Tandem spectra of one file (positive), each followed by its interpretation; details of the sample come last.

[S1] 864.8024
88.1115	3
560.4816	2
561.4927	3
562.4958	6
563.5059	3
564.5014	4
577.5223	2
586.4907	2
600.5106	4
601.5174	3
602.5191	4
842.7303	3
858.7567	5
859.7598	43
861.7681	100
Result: Ion formula C54H106NO6+; adduct and structure open. This scan alone may not settle the call. Some main peaks are unassigned, so the spectrum may be mixed. Elutes at 10.1 min.

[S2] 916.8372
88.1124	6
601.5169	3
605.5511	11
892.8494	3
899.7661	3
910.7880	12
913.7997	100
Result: Tentative composition C58H110NO6+. Some main peaks are unassigned, so the spectrum may be mixed. Elutes at 10.2 min.

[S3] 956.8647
88.1130	3
102.1277	6
313.2611	2
339.2891	4 C21H39O3+
575.5017	5 C37H67O4+
599.5065	2
601.5216	38 C39H69O4+
603.5355	48 C39H71O4+
625.5201	5
627.5370	12 C41H71O4+
649.5226	32 C39H71NO6+•
651.5362	12
675.5344	5
931.7708	15
948.8065	100
956.8580	42 C61H114NO6+ (precursor)
Result: Ion formula C61H114NO6+; adduct and structure open. Confidence 0.94. Elutes at 10.2 min.

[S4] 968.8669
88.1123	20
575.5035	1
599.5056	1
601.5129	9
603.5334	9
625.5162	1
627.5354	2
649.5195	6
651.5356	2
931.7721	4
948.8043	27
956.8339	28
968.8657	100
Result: Tentative composition C62H114NO6+. Elutes at 10.2 min.

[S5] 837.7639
495.4425	19 C31H59O4+
523.4749	100 C33H63O4+
538.4904	2
551.5062	48 C35H67O4+
564.5019	2
579.5363	15 C37H71O4+
796.7424	54 C49H98NO6+ (loss of C2H3N)
837.7640	41 C51H101N2O6+ (precursor)
Result: Tentative composition C51H101N2O6+. Another ion of the same compound would help confirm this. Confidence 0.73. Elutes at 10.3 min.

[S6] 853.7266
239.2358	1 C16H31O+
549.4884	11
551.5042	7
553.5022	1
571.4697	3
573.4886	1
575.5048	14 C37H67O4+
577.5192	8
578.5098	1
579.5169	1
580.5203	1
597.4865	5 C37H66NaO4+
599.5037	1
603.5359	5 C39H71O4+
625.5184	1 C39H70NaO4+
848.7703	1
851.0060	3
853.7277	100 C53H98NaO6+ (precursor)
Result: Tentative composition C53H98NaO6+. Confidence 0.69. Elutes at 10.3 min.

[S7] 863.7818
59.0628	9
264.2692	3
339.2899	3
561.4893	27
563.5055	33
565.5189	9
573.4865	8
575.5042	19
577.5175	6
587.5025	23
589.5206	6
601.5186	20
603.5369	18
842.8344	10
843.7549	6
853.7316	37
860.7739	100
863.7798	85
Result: Ion formula C53H103N2O6+; adduct and structure open. Another ion of the same compound would help confirm this. Elutes at 10.3 min.

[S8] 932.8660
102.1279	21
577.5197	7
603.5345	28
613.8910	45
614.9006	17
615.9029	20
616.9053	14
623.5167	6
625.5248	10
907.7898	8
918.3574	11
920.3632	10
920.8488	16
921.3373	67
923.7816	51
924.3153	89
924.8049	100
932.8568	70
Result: Tentative composition C59H114NO6+. Some main peaks are unassigned, so the spectrum may be mixed. Elutes at 10.4 min.

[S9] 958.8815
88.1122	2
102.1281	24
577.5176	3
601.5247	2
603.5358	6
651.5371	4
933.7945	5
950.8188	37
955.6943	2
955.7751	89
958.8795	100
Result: Tentative composition C61H116NO6+. Some main peaks are unassigned, so the spectrum may be mixed. Elutes at 10.4 min.

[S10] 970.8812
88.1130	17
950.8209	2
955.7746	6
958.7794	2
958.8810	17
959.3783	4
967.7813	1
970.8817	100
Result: Tentative composition C62H116NO6+. Confidence 0.81. Elutes at 10.4 min.

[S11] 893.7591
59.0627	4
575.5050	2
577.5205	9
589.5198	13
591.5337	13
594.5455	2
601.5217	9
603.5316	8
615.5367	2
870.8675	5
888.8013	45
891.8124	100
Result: Ion formula C56H102NaO6+; adduct and structure open. Another ion of the same compound would help confirm this. Some main peaks are unassigned, so the spectrum may be mixed. Elutes at 10.5 min.

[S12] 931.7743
203.1790	3 C15H23+
269.2258	3 C20H29+
287.2374	4 C20H31O+
339.2898	5 C21H39O3+
341.3056	5 C21H41O3+
577.5162	5
579.5369	2
603.5350	8
605.5521	62 C39H73O4+
625.5192	22
627.5372	24 C41H71O4+
629.5511	2
653.5499	7
891.7760	1
909.7842	11
926.8214	54
931.7745	100 C59H104NaO6+ (precursor)
Result: Tentative composition C59H104NaO6+. Likely class: Glycerolipids. Confidence 0.67. Elutes at 10.5 min.

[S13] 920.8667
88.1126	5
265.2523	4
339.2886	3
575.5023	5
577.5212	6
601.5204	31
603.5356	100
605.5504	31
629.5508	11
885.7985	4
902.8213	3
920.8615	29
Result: Tentative composition C58H114NO6+. Some main peaks are unassigned, so the spectrum may be mixed. Elutes at 10.6 min.

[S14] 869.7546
184.0776	4
535.5042	9
535.5338	3
537.5256	67 C35H69O3+
551.4983	3
561.5235	100
563.5376	15
575.5091	14
577.5243	4
589.5493	5 C37H74NaO3+
774.5741	4
817.7577	6
817.7833	3
817.8212	3
834.5956	11
834.6489	3
834.7914	61
869.7601	53 C54H102NaO6+ (precursor)
Result: Tentative composition C54H102NaO6+. Elutes at 10.7 min.

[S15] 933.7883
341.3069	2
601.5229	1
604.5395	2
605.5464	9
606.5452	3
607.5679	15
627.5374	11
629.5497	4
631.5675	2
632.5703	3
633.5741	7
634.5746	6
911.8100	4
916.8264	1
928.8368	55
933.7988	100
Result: Ion formula C59H106NaO6+; adduct and structure open. Another ion of the same compound would help confirm this. Elutes at 10.7 min.

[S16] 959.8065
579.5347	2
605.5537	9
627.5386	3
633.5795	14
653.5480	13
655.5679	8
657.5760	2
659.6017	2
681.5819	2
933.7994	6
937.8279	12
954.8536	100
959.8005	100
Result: Tentative composition C61H108NaO6+. Elutes at 10.8 min.

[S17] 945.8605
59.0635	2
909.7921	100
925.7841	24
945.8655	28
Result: Tentative composition C59H113N2O6+. Another ion of the same compound would help confirm this. Some main peaks are unassigned, so the spectrum may be mixed. Elutes at 10.8 min.

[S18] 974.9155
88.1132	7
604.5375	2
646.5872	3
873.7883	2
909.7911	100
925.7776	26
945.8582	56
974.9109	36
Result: Tentative composition C62H120NO6+. This scan alone may not settle the call. Some main peaks are unassigned, so the spectrum may be mixed. Elutes at 10.8 min.

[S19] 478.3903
88.1129	100 C5H14N+
163.1121	2
165.0906	11 C10H13O2+
191.1060	2
205.1232	2
391.2884	2
413.2667	16
429.3745	49
478.3910	28 C29H52NO4+ (precursor)
Result: Tentative composition C29H52NO4+. Confidence 0.59. Elutes at 11.0 min.

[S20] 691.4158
301.1405	36 C16H22NaO4+
369.3516	56 C27H45+
370.3550	45
383.3664	24
413.2668	100
492.4060	7
665.4658	4
682.6511	16
691.4193	27 C40H60NaO8+ (precursor)
Result: Tentative composition C40H60NaO8+. Confidence 0.68. Elutes at 11.1 min.

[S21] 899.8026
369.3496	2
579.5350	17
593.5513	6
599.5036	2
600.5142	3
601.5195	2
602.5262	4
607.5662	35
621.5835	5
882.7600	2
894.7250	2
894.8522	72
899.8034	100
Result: Ion formula C56H108NaO6+; adduct and structure open. Elutes at 11.1 min.

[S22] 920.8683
549.4851	3 C35H65O4+
563.5040	2 C36H67O4+
577.5224	8 C37H69O4+
579.5347	3 C37H71O4+
591.5385	3
600.5096	2
602.5276	3
605.5527	4 C39H73O4+
607.5693	8 C39H75O4+
619.5654	10 C40H75O4+
621.5834	16 C40H77O4+
633.5781	2
647.5980	13 C42H79O4+
649.6089	3 C42H81O4+
675.6317	2 C44H83O4+
894.8468	16 C56H112NO6+ (loss of C2H2)
899.8068	55
920.8668	100 C58H114NO6+ (precursor)
Result: Tentative composition C58H114NO6+. Likely class: Glycerolipids. Confidence 0.73. Elutes at 11.1 min.

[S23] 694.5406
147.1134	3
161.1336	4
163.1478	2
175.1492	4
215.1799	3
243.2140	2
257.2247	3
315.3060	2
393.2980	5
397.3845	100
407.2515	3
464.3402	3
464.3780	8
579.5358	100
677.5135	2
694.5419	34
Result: Tentative composition C37H77NO8P+. This spectrum alone may not be enough to confirm it. Elutes at 11.2 min.

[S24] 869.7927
397.3849	21 C29H49+
563.5386	9
565.5569	32 C37H73O3+
577.5223	9 C37H69O4+
579.5331	74
591.5720	52
605.5463	2
619.5944	3
694.5439	15
847.8141	9
864.6660	3
864.7479	2
864.8344	37
869.7916	100 C55H106NaO5+ (precursor)
Result: Tentative composition C55H106NaO5+. Elutes at 11.2 min.

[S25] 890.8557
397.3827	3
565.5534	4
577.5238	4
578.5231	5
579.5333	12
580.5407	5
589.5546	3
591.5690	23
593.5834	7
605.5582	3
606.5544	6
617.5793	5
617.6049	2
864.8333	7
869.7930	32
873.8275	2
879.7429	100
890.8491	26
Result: Tentative composition C57H112NO5+. Some main peaks are unassigned, so the spectrum may be mixed. Elutes at 11.2 min.

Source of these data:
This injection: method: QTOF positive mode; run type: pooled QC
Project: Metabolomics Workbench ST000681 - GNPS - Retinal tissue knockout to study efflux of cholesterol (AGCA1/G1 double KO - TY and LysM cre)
